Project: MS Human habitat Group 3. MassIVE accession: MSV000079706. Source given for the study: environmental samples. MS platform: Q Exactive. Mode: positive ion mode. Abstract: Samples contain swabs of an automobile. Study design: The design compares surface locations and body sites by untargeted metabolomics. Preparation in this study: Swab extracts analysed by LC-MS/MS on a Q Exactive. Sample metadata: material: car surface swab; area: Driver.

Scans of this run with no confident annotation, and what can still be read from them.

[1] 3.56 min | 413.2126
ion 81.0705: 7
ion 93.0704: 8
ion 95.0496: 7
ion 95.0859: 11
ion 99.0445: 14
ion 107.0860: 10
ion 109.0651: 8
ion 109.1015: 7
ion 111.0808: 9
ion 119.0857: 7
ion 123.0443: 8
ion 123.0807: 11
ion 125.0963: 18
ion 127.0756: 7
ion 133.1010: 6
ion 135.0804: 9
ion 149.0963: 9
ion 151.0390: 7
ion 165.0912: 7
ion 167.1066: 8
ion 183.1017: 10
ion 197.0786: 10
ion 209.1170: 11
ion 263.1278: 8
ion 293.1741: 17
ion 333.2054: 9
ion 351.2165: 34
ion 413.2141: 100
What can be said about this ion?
Low-mass fragments fit 127.0756 C7H11O2+, 123.0443 C7H7O2+, 119.0857 C9H11+, 111.0808 C7H11O+, 109.1015 C8H13+, 109.0651 C7H9O+, 107.0860 C8H11+, 99.0445 C5H7O2+, 95.0859 C7H11+, 95.0496 C6H7O+, 93.0704 C7H9+, 81.0705 C6H9+.

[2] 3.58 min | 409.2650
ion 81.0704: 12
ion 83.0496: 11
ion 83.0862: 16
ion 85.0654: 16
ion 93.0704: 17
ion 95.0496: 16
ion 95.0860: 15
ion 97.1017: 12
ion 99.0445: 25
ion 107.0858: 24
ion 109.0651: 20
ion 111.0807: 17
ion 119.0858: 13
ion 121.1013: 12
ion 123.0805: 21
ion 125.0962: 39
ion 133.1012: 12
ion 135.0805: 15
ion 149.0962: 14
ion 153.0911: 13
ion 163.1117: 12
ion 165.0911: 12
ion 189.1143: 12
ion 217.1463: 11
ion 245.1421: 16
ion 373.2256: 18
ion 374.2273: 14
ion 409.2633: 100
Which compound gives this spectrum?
Low-mass fragments fit 163.1117 C11H15O+, 119.0858 C9H11+, 111.0807 C7H11O+, 109.0651 C7H9O+, 107.0858 C8H11+, 99.0445 C5H7O2+, 97.1017 C7H13+, 95.0860 C7H11+, 95.0496 C6H7O+, 93.0704 C7H9+, 85.0654 C5H9O+, 83.0862 C6H11+, 83.0496 C5H7O+, 81.0704 C6H9+.

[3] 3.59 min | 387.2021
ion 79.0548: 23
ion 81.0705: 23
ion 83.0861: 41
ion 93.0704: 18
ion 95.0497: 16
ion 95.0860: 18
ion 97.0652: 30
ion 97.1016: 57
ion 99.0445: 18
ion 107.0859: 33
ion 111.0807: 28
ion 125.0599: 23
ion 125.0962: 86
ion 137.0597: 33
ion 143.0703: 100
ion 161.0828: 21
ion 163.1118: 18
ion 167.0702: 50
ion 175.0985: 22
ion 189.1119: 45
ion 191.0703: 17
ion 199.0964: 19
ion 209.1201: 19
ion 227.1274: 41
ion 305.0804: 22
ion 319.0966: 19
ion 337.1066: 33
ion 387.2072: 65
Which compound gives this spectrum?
Ranked ion formulas (unconfirmed): C20H27N4O4+ (score 0.27, explains 87%); C19H31O8+ (score 0.23, explains 80%). Low-mass fragments fit 163.1118 C11H15O+, 143.0703 C7H11O3+, 125.0599 C7H9O2+, 111.0807 C7H11O+, 107.0859 C8H11+, 99.0445 C5H7O2+, 97.1016 C7H13+, 97.0652 C6H9O+, 95.0860 C7H11+, 95.0497 C6H7O+, 93.0704 C7H9+, 83.0861 C6H11+, 81.0705 C6H9+, 79.0548 C6H7+.

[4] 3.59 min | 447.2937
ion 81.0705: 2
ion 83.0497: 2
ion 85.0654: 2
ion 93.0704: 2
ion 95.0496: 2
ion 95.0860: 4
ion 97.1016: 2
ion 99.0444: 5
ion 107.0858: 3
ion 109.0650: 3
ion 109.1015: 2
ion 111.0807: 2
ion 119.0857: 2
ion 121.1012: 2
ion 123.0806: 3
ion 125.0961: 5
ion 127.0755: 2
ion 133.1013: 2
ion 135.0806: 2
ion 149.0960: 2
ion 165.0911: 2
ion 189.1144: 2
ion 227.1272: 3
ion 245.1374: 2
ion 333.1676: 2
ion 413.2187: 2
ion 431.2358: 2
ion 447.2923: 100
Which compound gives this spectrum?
[M+Na]+ of C21H44O8; probably PPG (7), CC(O)COC(C)COC(C)COC(C)COC(C)COC(C)COC(C)CO or a near isomer. Likely class: Organooxygen compounds. Another ion of the same compound would help confirm this.
Annotated peaks: 81.0705 C6H9+; 83.0497 C5H7O+; 85.0654 C5H9O+; 93.0704 C7H9+; 95.0496 C6H7O+; 95.0860 C7H11+; 97.1016 C7H13+; 99.0444 C5H7O2+; 107.0858 C8H11+; 109.0650 C7H9O+; 109.1015 C8H13+; 111.0807 C7H11O+; 119.0857 C9H11+; 127.0755 C7H11O2+; 165.0911 C10H13O2+; 227.1272 C12H19O4+; 447.2923 C21H44NaO8+ (precursor)

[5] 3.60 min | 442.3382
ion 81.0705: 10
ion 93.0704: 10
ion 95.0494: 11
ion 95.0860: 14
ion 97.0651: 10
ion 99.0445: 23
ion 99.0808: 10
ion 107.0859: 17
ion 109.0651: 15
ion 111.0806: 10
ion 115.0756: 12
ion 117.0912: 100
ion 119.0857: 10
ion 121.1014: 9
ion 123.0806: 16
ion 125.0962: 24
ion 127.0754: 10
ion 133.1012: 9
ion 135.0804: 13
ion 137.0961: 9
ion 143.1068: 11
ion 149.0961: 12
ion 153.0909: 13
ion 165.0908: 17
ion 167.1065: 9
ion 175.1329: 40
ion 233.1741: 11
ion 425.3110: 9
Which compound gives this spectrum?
[M+NH4]+ of C21H44O8; probably PPG (7), CC(O)COC(C)COC(C)COC(C)COC(C)COC(C)COC(C)CO or a near isomer. Likely class: Organooxygen compounds.
Structure candidates for C21H44O8 [M+NH4]+, most likely first: PPG (7), CC(O)COC(C)COC(C)COC(C)COC(C)COC(C)COC(C)CO, p=0.43; OCCCOCCCOCCCOCCCOCCCOCCCOCCCO, p=0.10; CC(O)COCC(C)OCC(C)OCC(C)OCC(C)OCC(C)OCC(C)O, p=0.07; none of these, p=0.40
Annotated peaks: 81.0705 C6H9+; 93.0704 C7H9+; 95.0494 C6H7O+; 95.0860 C7H11+; 97.0651 C6H9O+; 99.0445 C5H7O2+; 99.0808 C6H11O+; 107.0859 C8H11+; 109.0651 C7H9O+; 111.0806 C7H11O+; 115.0756 C6H11O2+; 117.0912 C6H13O2+; 119.0857 C9H11+; 127.0754 C7H11O2+; 137.0961 C9H13O+; 143.1068 C8H15O2+; 153.0909 C9H13O2+; 165.0908 C10H13O2+; 167.1065 C10H15O2+; 175.1329 C9H19O3+; 233.1741 C12H25O4+; 425.3110 C21H45O8+ loss of NH3

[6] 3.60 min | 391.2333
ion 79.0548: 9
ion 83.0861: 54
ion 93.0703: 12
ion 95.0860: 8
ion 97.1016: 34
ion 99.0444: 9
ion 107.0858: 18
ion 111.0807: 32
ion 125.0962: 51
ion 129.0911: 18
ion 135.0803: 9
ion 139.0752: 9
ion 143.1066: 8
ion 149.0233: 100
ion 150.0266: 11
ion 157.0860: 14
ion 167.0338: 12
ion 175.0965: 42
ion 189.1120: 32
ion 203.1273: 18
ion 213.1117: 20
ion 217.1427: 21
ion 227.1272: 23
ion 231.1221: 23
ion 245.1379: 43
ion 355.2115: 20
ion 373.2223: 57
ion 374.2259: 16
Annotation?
Ion formula probably C19H35O8+.
Annotated peaks: 79.0548 C6H7+; 83.0861 C6H11+; 93.0703 C7H9+; 95.0860 C7H11+; 97.1016 C7H13+; 99.0444 C5H7O2+; 107.0858 C8H11+; 111.0807 C7H11O+; 129.0911 C7H13O2+; 139.0752 C8H11O2+; 143.1066 C8H15O2+; 149.0233 C8H5O3+; 157.0860 C8H13O3+; 167.0338 C8H7O4+; 175.0965 C8H15O4+; 189.1120 C9H17O4+; 203.1273 C10H19O4+; 213.1117 C11H17O4+; 217.1427 C11H21O4+; 227.1272 C12H19O4+; 231.1221 C11H19O5+; 245.1379 C12H21O5+; 355.2115 C19H31O6+ loss of 2 H2O; 373.2223 C19H33O7+ loss of H2O

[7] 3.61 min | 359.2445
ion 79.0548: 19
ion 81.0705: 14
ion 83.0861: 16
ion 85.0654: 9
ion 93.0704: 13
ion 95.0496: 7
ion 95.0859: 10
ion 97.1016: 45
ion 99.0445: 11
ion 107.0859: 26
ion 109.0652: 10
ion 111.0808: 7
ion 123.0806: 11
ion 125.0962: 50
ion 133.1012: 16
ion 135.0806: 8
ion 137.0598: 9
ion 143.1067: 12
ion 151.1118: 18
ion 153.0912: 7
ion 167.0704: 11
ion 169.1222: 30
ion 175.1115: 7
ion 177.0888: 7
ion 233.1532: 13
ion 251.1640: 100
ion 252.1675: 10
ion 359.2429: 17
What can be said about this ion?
Ranked ion formulas (unconfirmed): C20H31N4O2+ (score 0.23, explains 93%). Low-mass fragments fit 151.1118 C10H15O+, 143.1067 C8H15O2+, 111.0808 C7H11O+, 109.0652 C7H9O+, 107.0859 C8H11+, 99.0445 C5H7O2+, 97.1016 C7H13+, 95.0859 C7H11+, 95.0496 C6H7O+, 93.0704 C7H9+, 85.0654 C5H9O+, 83.0861 C6H11+, 81.0705 C6H9+, 79.0548 C6H7+.

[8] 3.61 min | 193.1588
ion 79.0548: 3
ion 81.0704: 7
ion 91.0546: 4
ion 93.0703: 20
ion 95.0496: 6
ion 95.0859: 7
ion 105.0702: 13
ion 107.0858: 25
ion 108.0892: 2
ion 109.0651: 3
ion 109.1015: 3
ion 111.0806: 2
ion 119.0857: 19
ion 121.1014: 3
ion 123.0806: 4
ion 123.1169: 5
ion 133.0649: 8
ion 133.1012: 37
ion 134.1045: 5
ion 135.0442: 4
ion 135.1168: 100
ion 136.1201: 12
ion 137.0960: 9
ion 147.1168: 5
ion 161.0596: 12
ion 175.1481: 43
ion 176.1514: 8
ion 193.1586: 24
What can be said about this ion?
C13H21O+; most likely C13H20O as [M+H]+. No structure assigned.
Structure candidates for C13H20O [M+H]+, most likely first: Ionone, CC(=O)C=CC1C(C)=CCCC1(C)C, p=0.10; 1-(3-methyl-6-prop-1-en-2-ylcyclohex-2-en-1-yl)propan-2-one, C=C(C)C1CCC(C)=CC1CC(C)=O, p=0.05; pseudoionone, CC(=O)C=CC=C(C)CCC=C(C)C, p=0.04; none of these, p=0.81
Annotated peaks: 81.0704 C6H9+; 93.0703 C7H9+; 95.0496 C6H7O+ loss of C7H14; 95.0859 C7H11+ loss of C6H10O; 105.0702 C8H9+ loss of C5H12O; 107.0858 C8H11+ loss of C5H10O; 119.0857 C9H11+ loss of C4H10O; 123.1169 C9H15+ loss of C4H6O; 135.1168 C10H15+ loss of C3H6O; 137.0960 C9H13O+ loss of C4H8; 147.1168 C11H15+ loss of C2H6O; 175.1481 C13H19+ loss of H2O; 193.1586 C13H21O+ (precursor)
